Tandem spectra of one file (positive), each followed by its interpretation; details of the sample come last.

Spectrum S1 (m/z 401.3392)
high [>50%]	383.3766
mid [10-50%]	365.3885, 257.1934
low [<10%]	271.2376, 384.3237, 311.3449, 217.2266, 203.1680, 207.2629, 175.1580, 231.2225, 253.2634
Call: The ion is C27H45O2+. A better scan would help confirm this. Much of the strong signal is not assigned to this ion. RT 27.3 min.

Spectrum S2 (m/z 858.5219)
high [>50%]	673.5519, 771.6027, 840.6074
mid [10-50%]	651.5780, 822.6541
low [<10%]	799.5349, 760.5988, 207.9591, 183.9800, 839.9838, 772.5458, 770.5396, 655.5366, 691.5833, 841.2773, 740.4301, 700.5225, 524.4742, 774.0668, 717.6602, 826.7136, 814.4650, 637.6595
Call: The ion is C46H78NNaO10P+. A better scan would help confirm this. Much of the strong signal is not assigned to this ion. RT 27.2 min.

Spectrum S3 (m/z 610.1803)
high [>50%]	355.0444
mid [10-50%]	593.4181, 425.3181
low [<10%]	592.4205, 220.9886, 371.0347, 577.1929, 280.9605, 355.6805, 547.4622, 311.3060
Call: Reads as siloxane background ion. A better scan would help confirm this. RT 26.1 min.

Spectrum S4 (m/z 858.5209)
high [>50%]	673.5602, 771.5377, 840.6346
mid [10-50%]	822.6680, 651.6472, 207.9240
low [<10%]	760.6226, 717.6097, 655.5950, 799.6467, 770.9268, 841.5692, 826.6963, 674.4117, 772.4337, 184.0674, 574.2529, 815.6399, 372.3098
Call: The ion is C46H78NNaO10P+. A better scan would help confirm this. RT 25.9 min.

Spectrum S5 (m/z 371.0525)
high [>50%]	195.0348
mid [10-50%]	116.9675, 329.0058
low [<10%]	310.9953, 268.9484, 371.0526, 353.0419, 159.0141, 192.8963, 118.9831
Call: Reads as metal adduct ion. RT 24.8 min.

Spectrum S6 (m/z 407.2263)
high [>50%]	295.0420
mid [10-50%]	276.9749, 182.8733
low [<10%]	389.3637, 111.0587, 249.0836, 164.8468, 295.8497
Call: The ion is C20H39O4S2+. A better scan would help confirm this. Much of the strong signal is not assigned to this ion. RT 27.0 min.

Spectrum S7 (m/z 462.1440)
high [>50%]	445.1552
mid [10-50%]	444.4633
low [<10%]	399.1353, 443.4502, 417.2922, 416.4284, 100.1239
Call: Reads as siloxane background ion. A better scan would help confirm this. RT 24.5 min.

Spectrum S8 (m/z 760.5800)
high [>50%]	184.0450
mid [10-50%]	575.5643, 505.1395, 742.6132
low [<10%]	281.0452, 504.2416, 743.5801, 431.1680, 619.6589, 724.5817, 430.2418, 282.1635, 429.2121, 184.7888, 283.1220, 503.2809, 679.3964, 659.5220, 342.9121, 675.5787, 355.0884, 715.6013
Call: The ion is C42H83NO8P+. RT 27.4 min.

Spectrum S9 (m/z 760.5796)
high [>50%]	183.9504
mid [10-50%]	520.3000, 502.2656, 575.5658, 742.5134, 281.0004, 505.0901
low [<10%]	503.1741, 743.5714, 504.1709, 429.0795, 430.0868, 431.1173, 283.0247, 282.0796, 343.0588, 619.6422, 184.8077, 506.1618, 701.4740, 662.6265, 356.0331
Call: The ion is C42H83NO8P+. Much of the strong signal is not assigned to this ion. RT 25.2 min.

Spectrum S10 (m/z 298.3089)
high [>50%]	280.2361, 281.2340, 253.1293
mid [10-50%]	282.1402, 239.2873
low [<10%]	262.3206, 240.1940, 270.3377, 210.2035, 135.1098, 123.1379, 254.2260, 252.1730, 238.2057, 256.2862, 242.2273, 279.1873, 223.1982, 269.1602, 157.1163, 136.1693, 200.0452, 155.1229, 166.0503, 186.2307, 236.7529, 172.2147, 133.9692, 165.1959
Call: Ion formula probably C19H40NO+. Much of the strong signal is not assigned to this ion. RT 26.8 min.

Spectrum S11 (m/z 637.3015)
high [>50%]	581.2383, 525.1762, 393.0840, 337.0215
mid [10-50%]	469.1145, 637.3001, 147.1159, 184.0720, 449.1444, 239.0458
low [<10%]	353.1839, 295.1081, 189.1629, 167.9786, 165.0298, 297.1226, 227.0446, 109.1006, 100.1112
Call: Ion formula probably C33H51O8P2+. RT 24.5 min.
Fragment ions: 147.1159 C11H15+; 184.0720 C9H12O4+•; 239.0458 C11H12O4P+; 295.1081 C15H20O4P+; 337.0215 C11H15O8P2+; 393.0840 C15H23O8P2+; 469.1145 C21H27O8P2+; 525.1762 C25H35O8P2+; 581.2383 C29H43O8P2+; 637.3001 precursor
Ranked candidates for C33H50O8P2 [M+H]+: CC(C)(C)c1ccc(OP2(=O)OCC3(CO2)COP(=O)(Oc2ccc(C(C)(C)C)cc2C(C)(C)C)OC3)c(C(C)(C)C)c1: 0.28; none of these: 0.72

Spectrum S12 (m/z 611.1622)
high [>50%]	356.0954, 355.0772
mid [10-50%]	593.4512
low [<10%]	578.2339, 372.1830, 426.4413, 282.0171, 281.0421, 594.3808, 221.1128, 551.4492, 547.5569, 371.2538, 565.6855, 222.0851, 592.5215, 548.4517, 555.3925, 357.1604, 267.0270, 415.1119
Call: Reads as siloxane background ion. A better scan would help confirm this. RT 27.1 min.

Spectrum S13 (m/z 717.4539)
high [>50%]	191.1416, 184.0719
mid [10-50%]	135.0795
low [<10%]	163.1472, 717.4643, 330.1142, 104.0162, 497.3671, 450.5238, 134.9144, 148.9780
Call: Low-mass fragments fit 163.1472 C12H19+. Ranked ion formulas (unconfirmed): C33H71N2O10P2+ (score 0.17, explains 82%). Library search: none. RT 25.5 min.

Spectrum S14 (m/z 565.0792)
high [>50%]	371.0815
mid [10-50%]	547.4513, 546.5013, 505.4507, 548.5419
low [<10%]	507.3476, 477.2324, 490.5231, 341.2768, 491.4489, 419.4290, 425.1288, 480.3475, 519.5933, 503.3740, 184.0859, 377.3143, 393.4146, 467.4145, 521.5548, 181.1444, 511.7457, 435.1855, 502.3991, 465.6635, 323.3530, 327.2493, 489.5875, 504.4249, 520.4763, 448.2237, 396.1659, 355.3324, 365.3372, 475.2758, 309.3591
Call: Tentatively dTDP-D-glucose, Cc1cn(C2CC(O)C(COP(=O)(O)OP(=O)(O)OC3OC(CO)C(O)C(O)C3O)O2)c(=O)[nH]c1=O or a related isomer (C16H26N2O16P2, [M+H]+). RT 25.9 min.

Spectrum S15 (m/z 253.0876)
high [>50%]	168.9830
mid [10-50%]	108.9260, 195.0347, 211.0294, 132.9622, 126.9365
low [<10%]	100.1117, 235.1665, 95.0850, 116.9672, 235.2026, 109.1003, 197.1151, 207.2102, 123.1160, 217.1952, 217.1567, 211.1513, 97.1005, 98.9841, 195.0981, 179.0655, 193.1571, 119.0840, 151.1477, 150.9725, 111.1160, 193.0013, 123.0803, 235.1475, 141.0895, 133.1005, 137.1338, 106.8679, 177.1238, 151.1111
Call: Low-mass fragments fit 109.1003 C8H13+, 95.0850 C7H11+. No formula scored well. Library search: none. RT 26.3 min.

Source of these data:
Sample origin: Mus musculus
Mass spectrometer: LTQ Orbitrap Velos Pro
Preparation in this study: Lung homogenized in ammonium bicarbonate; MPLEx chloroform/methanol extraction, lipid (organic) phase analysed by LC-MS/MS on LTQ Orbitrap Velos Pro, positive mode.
This injection: time: 7 days; material: lung; method: lipidomics LC-MS/MS positive mode, LTQ Orbitrap Velos Pro
Study: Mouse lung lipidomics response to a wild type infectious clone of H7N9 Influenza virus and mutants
Keywords: omics, lipidomics, H7N9
MassIVE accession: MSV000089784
